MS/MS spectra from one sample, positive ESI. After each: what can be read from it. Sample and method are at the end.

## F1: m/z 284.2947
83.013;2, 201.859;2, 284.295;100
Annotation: Ion formula probably C18H38NO+. This scan alone may not settle the call. It comes off at 5.0 min. Collision energy 30.

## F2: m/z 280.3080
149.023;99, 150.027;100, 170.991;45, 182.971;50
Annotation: Ion formula C20H39+; adduct and structure open. What was isolated is the M+1 isotope of that ion. The spectrum may be mixed. It comes off at 5.0 min. Collision energy 30.

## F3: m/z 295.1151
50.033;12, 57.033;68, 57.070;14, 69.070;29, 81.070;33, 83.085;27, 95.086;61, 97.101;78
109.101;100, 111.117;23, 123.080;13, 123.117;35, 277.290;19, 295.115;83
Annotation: Ion C13H20NaO6+, likely [M+Na]+ of C13H20O6; structure open. Another ion of the same compound would help confirm this. The spectrum may be mixed. It comes off at 5.0 min. Collision energy 30.
Peak formulas, by exact mass: 57.033 C3H5O+; 57.070 C4H9+; 69.070 C5H9+; 81.070 C6H9+; 83.085 C6H11+; 95.086 C7H11+; 97.101 C7H13+; 109.101 C8H13+; 111.117 C8H15+; 123.080 C8H11O+; 123.117 C9H15+; 295.115 C13H20NaO6+ precursor

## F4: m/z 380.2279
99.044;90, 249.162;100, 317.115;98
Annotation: Ion formula probably C17H34NO8+. Another ion of the same compound would help confirm this. It comes off at 5.0 min. Collision energy 30.

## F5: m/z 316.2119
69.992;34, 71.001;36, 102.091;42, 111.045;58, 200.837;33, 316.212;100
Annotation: Ion formula probably C16H30NO5+. The spectrum may be mixed. It comes off at 5.0 min. Collision energy 30.
Peak formulas, by exact mass: 69.992 C2NO2+; 102.091 C5H12NO+; 111.045 C6H7O2+; 316.212 C16H30NO5+ precursor

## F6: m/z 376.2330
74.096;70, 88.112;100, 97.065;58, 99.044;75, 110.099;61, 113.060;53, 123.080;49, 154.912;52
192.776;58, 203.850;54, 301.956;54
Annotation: Ion formula probably C18H34NO7+. This scan alone may not settle the call. It comes off at 5.0 min. Collision energy 30.
Peak formulas, by exact mass: 74.096 C4H12N+; 88.112 C5H14N+; 97.065 C6H9O+; 99.044 C5H7O2+; 113.060 C6H9O2+; 123.080 C8H11O+

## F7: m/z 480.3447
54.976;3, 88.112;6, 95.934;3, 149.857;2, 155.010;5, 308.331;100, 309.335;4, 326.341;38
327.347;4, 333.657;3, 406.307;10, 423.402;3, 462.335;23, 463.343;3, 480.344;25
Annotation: Probably LPE O-19:1, C24H50NO6P, as [M+H]+. It comes off at 5.0 min. Collision energy 30.
Peak formulas, by exact mass: 88.112 C5H14N+; 155.010 C3H8O5P+; 308.331 C21H42N+; 326.341 C21H44NO+; 406.307 C21H45NO4P+; 480.344 C24H51NO6P+ precursor

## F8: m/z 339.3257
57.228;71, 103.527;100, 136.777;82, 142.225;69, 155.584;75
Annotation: Ion formula probably C22H43O2+. This scan alone may not settle the call. Some main peaks are unassigned, so the spectrum may be mixed. The spectrum may be mixed. It comes off at 5.0 min. Collision energy 30.

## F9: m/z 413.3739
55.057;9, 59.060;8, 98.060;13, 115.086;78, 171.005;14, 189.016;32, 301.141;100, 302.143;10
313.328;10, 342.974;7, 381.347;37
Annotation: Mass differences fit CH4O to 381.347. Small ions: 115.086 C5H11N2O+, 98.060 C5H8NO+, 59.060 C2H7N2+. The spectrum may be mixed. It comes off at 5.0 min. Collision energy 30.

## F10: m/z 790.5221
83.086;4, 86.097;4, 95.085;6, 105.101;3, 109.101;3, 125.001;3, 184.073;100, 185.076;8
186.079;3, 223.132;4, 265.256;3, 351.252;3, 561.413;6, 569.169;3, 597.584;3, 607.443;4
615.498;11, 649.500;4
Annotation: Ion formula probably C41H77NO11P+. It comes off at 5.0 min. Collision energy 30.
Structure candidates for C41H77NO11P [M+H]+, most likely first: 10% CCCCCCCCCCCCCCC(=O)OCC(COP(=O)(O)OCC[N+](C)(C)C)OC(=O)CC=CCC1C(O)CC(O)C1C=CC(O)CCCCC; 10% CCCCCCCCCCCCCCC(=O)OC(COC(=O)CC=CCC1C(O)CC(O)C1C=CC(O)CCCCC)COP(=O)(O)OCC[N+](C)(C)C; 4% CCCCCCCCCCCCCCCC(=O)OCC(COP(=O)(O)OCC[N+](C)(C)C)OC(=O)CCCCCCCC(C=CC=O)OC1CCCCO1; 76% something else
Peak formulas, by exact mass: 95.085 C7H11+; 184.073 C5H15NO4P+; 561.413 C34H57O6+; 615.498 C39H67O5+

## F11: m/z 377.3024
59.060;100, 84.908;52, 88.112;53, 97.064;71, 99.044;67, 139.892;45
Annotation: Ion formula C22H42NaO3+; adduct and structure open. Another ion of the same compound would help confirm this. Some main peaks are unassigned, so the spectrum may be mixed. The spectrum may be mixed. It comes off at 5.0 min. Collision energy 30.

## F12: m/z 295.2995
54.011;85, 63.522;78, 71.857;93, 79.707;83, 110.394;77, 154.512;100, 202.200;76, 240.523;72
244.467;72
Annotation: Ion formula probably C20H39O+. This scan alone may not settle the call. Some main peaks are unassigned, so the spectrum may be mixed. The spectrum may be mixed. It comes off at 5.0 min. Collision energy 30.

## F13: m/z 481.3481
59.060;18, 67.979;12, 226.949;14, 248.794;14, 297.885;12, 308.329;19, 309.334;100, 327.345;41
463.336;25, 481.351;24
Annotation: Ion formula C24H51NO6P+; adduct and structure open. What was isolated is the M+1 isotope of that ion. It comes off at 5.0 min. Collision energy 30.

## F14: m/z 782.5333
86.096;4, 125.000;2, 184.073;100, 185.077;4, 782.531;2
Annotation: Ion formula probably C43H77NO9P+. It comes off at 5.0 min. Collision energy 30.
Peak formulas, by exact mass: 184.073 C5H15NO4P+; 782.531 C43H77NO9P+ precursor

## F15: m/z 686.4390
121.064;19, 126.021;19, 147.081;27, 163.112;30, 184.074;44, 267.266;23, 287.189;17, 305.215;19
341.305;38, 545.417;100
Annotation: Small ions: 163.112 C11H15O+, 121.064 C8H9O+. It comes off at 5.0 min. Collision energy 30.

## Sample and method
Organism: Caenorhabditis elegans
Acquired on: Thermo Orbitrap ID-X Tribrid
Time: day 1 adult
Method: positive mode lipidomics, C18
Genotype: wild type
Medium: NGM plates with OP50, 51 mM NaCl
Material: whole worms (day 1 adults)
Sample metadata: sample source: C.Elegans tissue
Study: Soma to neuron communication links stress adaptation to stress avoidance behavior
